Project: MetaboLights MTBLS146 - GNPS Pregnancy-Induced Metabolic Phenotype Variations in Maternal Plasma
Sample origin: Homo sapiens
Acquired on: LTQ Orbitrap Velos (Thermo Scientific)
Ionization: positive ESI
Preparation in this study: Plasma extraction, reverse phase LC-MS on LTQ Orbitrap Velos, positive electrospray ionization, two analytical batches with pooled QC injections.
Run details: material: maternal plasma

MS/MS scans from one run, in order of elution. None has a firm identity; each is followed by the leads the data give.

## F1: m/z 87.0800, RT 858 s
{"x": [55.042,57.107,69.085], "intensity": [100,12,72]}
Best ion formula, uncertain: C5H11O+. A better scan would help confirm this. Much of the strong signal is not assigned to this ion.

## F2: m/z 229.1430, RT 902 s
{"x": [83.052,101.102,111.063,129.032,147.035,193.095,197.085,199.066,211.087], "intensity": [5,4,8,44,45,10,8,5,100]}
Best ion formula, uncertain: C12H21O4+. A better scan would help confirm this. Much of the strong signal is not assigned to this ion.

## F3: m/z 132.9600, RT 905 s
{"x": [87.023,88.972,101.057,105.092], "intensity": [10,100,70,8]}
Likely inorganic or metal-containing ion. A better scan would help confirm this. Estimated probability 0.78.

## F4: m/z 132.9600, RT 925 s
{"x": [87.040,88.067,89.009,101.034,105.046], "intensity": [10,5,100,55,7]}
Likely inorganic or metal-containing ion. A better scan would help confirm this. Estimated probability 0.78.

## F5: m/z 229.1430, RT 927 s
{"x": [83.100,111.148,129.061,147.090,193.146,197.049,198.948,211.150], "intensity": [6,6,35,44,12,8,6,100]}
Best ion formula, uncertain: C12H21O4+. A better scan would help confirm this. Much of the strong signal is not assigned to this ion.

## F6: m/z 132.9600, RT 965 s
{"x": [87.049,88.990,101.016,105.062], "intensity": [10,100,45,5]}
Likely inorganic or metal-containing ion. A better scan would help confirm this. Estimated probability 0.78.

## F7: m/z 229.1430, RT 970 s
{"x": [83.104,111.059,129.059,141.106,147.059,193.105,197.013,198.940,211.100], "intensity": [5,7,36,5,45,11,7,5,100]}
Best ion formula, uncertain: C12H21O4+. A better scan would help confirm this. Much of the strong signal is not assigned to this ion.

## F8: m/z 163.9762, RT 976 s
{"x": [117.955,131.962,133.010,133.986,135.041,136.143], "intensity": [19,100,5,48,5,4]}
Probably not a sample metabolite as such: iron adduct ion, FeC3H8O4+. A better scan would help confirm this. Estimated probability 0.85.

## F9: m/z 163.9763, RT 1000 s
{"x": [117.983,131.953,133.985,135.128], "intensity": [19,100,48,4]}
Likely inorganic or metal-containing ion. Estimated probability 0.65.

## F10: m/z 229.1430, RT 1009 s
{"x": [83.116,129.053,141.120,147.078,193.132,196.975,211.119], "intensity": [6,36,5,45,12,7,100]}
Best ion formula, uncertain: C12H21O4+. A better scan would help confirm this. Much of the strong signal is not assigned to this ion.

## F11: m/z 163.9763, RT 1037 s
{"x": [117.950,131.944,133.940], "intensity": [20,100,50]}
Likely inorganic or metal-containing ion. A better scan would help confirm this. Estimated probability 0.76.

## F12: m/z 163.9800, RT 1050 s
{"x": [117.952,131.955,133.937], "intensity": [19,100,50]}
Probably not a sample metabolite as such: iron adduct ion, FeC6H6NO+. A better scan would help confirm this. Estimated probability 0.89.

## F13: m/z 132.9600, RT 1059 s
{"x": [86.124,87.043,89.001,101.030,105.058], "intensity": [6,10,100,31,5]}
Likely inorganic or metal-containing ion. A better scan would help confirm this. Estimated probability 0.78.

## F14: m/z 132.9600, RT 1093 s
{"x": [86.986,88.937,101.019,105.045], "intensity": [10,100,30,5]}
Likely inorganic or metal-containing ion. A better scan would help confirm this. Estimated probability 0.78.

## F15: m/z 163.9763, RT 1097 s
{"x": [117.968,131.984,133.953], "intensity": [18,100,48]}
Probably not a sample metabolite as such: nickel adduct ion, NiC7H6O+. Estimated probability 0.71.

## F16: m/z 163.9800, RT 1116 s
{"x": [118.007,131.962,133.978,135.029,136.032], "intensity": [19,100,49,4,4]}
Likely inorganic or metal-containing ion. A better scan would help confirm this. Estimated probability 0.78.

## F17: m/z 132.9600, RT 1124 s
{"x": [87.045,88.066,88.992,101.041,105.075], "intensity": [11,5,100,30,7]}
Likely inorganic or metal-containing ion. A better scan would help confirm this. Estimated probability 0.78.

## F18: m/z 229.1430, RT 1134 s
{"x": [111.096,129.059,147.080,193.134,211.132], "intensity": [7,38,48,11,100], "assignment": ["","","C10H11O+ loss of C2H10O3","","C12H19O3+ loss of H2O"]}
Best ion formula, uncertain: C12H21O4+. Estimated probability 0.70.
Chance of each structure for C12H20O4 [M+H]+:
- 7,8,15,16-tetraoxadispiro[5.2.59.26]hexadecane, C1CCC2(CC1)OOC1(CCCCC1)OO2 14%
- not listed 86%

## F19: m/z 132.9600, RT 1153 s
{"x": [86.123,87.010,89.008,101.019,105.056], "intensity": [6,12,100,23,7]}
Likely inorganic or metal-containing ion. A better scan would help confirm this. Estimated probability 0.78.
